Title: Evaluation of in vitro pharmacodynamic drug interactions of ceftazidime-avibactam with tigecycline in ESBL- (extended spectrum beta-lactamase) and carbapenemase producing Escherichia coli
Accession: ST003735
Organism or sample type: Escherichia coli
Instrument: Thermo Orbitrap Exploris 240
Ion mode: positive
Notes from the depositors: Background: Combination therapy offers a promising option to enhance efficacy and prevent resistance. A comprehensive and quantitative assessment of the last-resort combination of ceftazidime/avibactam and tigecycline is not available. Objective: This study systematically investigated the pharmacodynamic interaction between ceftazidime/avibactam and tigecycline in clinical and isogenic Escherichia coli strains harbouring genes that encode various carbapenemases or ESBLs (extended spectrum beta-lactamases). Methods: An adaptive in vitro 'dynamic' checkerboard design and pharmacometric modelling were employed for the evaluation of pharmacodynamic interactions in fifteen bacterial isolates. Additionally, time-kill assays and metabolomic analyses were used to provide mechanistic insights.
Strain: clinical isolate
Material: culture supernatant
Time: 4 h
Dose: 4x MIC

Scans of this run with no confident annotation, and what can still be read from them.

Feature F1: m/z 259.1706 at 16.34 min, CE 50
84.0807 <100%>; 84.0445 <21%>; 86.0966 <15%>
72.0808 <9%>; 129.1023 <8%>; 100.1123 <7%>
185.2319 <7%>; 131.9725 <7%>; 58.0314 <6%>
Small ions: 100.1123 C6H14N+, 86.0966 C5H12N+.

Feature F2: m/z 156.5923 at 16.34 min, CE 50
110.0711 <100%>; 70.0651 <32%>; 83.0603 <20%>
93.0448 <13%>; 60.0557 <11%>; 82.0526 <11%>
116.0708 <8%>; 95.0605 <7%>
No annotation.

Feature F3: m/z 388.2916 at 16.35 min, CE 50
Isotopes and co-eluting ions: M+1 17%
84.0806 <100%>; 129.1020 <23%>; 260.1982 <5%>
Likely formula C18H37N5O4 ([M+H]+, ion C18H38N5O4+).
Candidates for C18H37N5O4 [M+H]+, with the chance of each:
- lysylleucyllysine, CC(C)CC(NC(=O)C(N)CCCCN)C(=O)NC(CCCCN)C(=O)O (13%)
- leucyllysyllysine, CC(C)CC(N)C(=O)NC(CCCCN)C(=O)NC(CCCCN)C(=O)O (4%)
- lysylisoleucyllysine, CCC(C)C(NC(=O)C(N)CCCCN)C(=O)NC(CCCCN)C(=O)O (4%)
- other (79%)
Assigned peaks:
- 129.1020 C6H13N2O+
- 84.0806 C5H10N+

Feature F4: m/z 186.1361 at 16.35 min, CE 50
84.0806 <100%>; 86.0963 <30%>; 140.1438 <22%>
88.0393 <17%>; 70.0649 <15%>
Not annotated. The spectrum may be mixed.

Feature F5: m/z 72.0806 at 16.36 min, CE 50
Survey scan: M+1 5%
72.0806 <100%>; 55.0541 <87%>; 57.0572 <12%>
The ion is C4H10N+. Possibly formed in the source.
Assigned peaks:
- 72.0806 C4H10N+ precursor
- 55.0541 C4H7+

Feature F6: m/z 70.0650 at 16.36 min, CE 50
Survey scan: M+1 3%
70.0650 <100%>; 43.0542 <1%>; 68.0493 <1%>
The ion is C4H8N+.
Assigned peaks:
- 70.0650 C4H8N+ precursor
- 43.0542 C3H7+

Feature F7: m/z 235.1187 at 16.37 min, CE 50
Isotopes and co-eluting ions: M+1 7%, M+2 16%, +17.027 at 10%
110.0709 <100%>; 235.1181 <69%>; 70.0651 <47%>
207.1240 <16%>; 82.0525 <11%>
[M+H]+ of C11H14N4O2, probably Cyclo(his-pro), O=C1C(Cc2cnc[nH]2)N=C(O)C2CCCN12. Likely class: Carboxylic acids and derivatives.
Candidates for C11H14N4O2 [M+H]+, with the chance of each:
- Cyclo(his-pro), O=C1C(Cc2cnc[nH]2)N=C(O)C2CCCN12 (85%)
- other (15%)
Assigned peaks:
- 235.1181 C11H15N4O2+ precursor
- 207.1240 C10H15N4O+
- 110.0709 C5H8N3+ histidine immonium
- 70.0651 C4H8N+ pyrrolinium (proline/pyrrolidine immonium)

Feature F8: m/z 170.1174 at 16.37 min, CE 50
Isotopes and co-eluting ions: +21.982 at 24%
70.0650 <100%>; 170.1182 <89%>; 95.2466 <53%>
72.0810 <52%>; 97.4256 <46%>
The ion is C9H16NO2+.
Assigned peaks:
- 170.1182 C9H16NO2+ precursor
- 72.0810 C4H10N+
- 70.0650 C4H8N+

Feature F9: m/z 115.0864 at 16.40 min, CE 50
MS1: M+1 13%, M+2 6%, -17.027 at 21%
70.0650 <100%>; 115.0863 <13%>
The ion is C5H11N2O+.
Candidates, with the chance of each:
- 3-aminopiperidin-2-one, NC1CCCNC1=O as [M+H]+ (27%)
- Ornithine, NCCCC(N)C(=O)O as [M+H-H2O]+ (27%)
- prolinamide, NC(=O)C1CCCN1 as [M+H]+ (7%)
- other (39%)
Assigned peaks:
- 115.0863 C5H11N2O+ precursor
- 70.0650 C4H8N+

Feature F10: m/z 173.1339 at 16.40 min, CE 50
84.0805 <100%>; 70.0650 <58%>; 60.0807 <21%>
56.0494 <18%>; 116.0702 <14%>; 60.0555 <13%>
Unassigned.

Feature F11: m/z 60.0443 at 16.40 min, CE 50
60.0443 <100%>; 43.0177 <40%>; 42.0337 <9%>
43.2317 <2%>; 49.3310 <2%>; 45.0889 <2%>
[M+H]+ of C2H5NO, probably Acetamide, CC(N)=O. Likely class: Carboximidic acids and derivatives.
Candidates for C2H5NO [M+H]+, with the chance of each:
- Acetamide, CC(N)=O (81%)
- other (19%)
Assigned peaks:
- 60.0443 C2H6NO+ precursor
- 43.0177 C2H3O+
- 42.0337 C2H4N+

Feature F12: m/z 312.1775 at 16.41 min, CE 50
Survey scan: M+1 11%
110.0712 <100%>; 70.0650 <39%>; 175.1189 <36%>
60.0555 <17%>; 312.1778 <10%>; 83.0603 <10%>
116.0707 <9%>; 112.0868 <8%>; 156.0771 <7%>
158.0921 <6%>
[M+H]+ of C12H21N7O3; a weak lead is arginylhistidine, N=C(N)NCCCC(N)C(=O)NC(Cc1cnc[nH]1)C(=O)O or something close to it. Likely class: Carboxylic acids and derivatives.
Candidates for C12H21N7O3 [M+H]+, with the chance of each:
- arginylhistidine, N=C(N)NCCCC(N)C(=O)NC(Cc1cnc[nH]1)C(=O)O (32%)
- histidylarginine, NC(N)=NCCCC(NC(=O)C(N)Cc1cnc[nH]1)C(=O)O (5%)
- other (63%)
Assigned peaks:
- 312.1778 C12H22N7O3+ precursor
- 175.1189 C6H15N4O2+
- 158.0921 C6H12N3O2+
- 156.0771 C6H10N3O2+
- 116.0707 C5H10NO2+
- 112.0868 C5H10N3+
- 110.0712 C5H8N3+
- 83.0603 C4H7N2+
- 70.0650 C4H8N+

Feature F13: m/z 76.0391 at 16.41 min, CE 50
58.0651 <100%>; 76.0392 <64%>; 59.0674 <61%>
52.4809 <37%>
Ion formula probably C2H6NO2+. Much of the strong signal is not assigned to this ion.

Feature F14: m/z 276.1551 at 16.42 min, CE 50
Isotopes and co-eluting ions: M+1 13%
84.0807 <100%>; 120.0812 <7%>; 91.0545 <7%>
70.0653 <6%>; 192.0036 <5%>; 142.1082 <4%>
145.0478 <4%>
Likely formula C11H21N3O5 ([M+H]+, ion C11H22N3O5+). Likely class: Carboxylic acids and derivatives. This scan alone may not settle the call.
Candidates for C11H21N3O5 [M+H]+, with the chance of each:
- lysylglutamic acid, NCCCCC(N)C(=O)NC(CCC(=O)O)C(=O)O (34%)
- gamma-Glutamyllysine, NCCCCC(NC(=O)CCC(N)C(=O)O)C(=O)O (10%)
- other (56%)
Assigned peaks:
- 120.0812 C8H10N+
- 91.0545 C7H7+
- 84.0807 C5H10N+
- 70.0653 C4H8N+

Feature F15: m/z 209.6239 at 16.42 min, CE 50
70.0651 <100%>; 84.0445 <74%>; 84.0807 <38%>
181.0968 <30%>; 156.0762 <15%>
Unknown. The spectrum may be mixed.

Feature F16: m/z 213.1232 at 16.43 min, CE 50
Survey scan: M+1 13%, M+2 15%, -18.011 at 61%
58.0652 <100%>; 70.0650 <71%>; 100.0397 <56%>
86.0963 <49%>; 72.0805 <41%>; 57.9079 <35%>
Ion formula probably C10H17N2O3+.
Assigned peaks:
- 100.0397 C4H6NO2+
- 86.0963 C5H12N+
- 72.0805 C4H10N+
- 70.0650 C4H8N+
- 58.0652 C3H8N+

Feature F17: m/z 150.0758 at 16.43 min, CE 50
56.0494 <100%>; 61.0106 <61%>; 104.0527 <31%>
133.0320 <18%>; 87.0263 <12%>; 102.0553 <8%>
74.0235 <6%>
Likely formula C5H11NO4 ([M+H]+, ion C5H12NO4+). Much of the strong signal is not assigned to this ion. The spectrum may be mixed.

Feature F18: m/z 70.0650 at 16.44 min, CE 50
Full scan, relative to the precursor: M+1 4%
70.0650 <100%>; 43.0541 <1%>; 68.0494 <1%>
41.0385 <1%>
The ion is C4H8N+.
Assigned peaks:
- 70.0650 C4H8N+ precursor
- 43.0541 C3H7+
- 41.0385 C3H5+

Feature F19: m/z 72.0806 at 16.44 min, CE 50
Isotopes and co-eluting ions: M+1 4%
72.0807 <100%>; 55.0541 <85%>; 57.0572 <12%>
The ion is C4H10N+. Possibly formed in the source.
Assigned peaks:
- 72.0807 C4H10N+ precursor
- 55.0541 C4H7+

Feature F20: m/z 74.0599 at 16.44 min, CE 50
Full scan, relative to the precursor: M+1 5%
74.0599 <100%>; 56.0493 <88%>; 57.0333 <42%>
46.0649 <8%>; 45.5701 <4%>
Likely formula C3H7NO ([M+H]+, ion C3H8NO+).
Candidates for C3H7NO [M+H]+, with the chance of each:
- Aminoacetone, CC(=O)CN (39%)
- Propanamide, CCC(N)=O (9%)
- 2-aminoprop-2-en-1-ol, C=C(N)CO (3%)
- other (49%)
Assigned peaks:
- 74.0599 C3H8NO+ precursor
- 57.0333 C3H5O+
- 56.0493 C3H6N+
- 46.0649 C2H8N+

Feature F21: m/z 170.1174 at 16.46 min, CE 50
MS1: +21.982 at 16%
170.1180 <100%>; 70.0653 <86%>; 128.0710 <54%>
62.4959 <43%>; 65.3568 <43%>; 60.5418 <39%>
Likely formula C9H15NO2 ([M+H]+, ion C9H16NO2+).
Assigned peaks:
- 170.1180 C9H16NO2+ precursor
- 128.0710 C6H10NO2+
- 70.0653 C4H8N+

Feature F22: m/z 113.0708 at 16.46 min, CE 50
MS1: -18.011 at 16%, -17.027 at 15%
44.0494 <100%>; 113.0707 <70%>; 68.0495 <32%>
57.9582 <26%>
Likely formula C5H8N2O ([M+H]+, ion C5H9N2O+).
Assigned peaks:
- 113.0707 C5H9N2O+ precursor
- 68.0495 C4H6N+
- 44.0494 C2H6N+

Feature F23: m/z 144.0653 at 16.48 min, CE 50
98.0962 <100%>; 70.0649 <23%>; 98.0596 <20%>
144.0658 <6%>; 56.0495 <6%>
Likely formula C6H9NO3 ([M+H]+, ion C6H10NO3+). Much of the strong signal is not assigned to this ion. The spectrum may be mixed.

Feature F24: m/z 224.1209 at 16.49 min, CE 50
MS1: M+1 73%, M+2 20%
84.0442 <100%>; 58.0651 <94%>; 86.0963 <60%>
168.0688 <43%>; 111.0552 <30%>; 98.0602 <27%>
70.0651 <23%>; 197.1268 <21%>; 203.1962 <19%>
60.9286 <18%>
Small ions: 86.0963 C5H12N+, 70.0651 C4H8N+, 58.0651 C3H8N+.

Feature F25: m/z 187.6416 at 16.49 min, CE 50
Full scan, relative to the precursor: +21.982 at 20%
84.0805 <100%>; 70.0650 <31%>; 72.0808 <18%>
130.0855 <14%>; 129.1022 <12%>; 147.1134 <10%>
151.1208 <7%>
Not annotated.

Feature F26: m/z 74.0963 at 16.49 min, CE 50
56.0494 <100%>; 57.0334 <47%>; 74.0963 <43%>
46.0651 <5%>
Ion formula probably C4H12N+. The spectrum may be mixed.

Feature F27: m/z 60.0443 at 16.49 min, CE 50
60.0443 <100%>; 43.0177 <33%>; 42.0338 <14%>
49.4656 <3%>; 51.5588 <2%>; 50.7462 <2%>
[M+H]+ of C2H5NO, probably Acetamide, CC(N)=O. Likely class: Carboximidic acids and derivatives.
Candidates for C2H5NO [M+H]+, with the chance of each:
- Acetamide, CC(N)=O (80%)
- other (20%)
Assigned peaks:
- 60.0443 C2H6NO+ precursor
- 43.0177 C2H3O+
- 42.0338 C2H4N+

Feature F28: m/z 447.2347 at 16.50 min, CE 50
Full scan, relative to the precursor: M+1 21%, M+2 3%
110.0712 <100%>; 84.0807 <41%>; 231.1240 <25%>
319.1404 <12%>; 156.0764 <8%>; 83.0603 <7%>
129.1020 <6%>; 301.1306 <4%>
Likely NCCCCC(N)C(=O)NC(Cc1cnc[nH]1)C(=O)NC(Cc1ccc(O)cc1)C(=O)O or a close isomer (C21H30N6O5, [M+H]+). Likely class: Polypeptides.
Candidates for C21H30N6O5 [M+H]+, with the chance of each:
- NCCCCC(N)C(=O)NC(Cc1cnc[nH]1)C(=O)NC(Cc1ccc(O)cc1)C(=O)O (73%)
- other (27%)
Assigned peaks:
- 319.1404 C15H19N4O4+
- 231.1240 C12H15N4O+
- 156.0764 C6H10N3O2+
- 129.1020 C6H13N2O+
- 110.0712 C5H8N3+
- 84.0807 C5H10N+
- 83.0603 C4H7N2+

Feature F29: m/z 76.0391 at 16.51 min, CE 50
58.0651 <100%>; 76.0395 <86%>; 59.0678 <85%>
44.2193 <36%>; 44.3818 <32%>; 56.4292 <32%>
Ion formula probably C2H6NO2+. Much of the strong signal is not assigned to this ion.

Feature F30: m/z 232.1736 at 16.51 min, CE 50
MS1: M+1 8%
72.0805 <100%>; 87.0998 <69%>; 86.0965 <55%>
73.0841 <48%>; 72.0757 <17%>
[M+H]+ of C11H22N2O3; a weak lead is ValylIsoleucine, CCC(C)C(NC(=O)C(N)C(C)C)C(=O)O or something close to it. The selected precursor is its M+1 isotope peak.
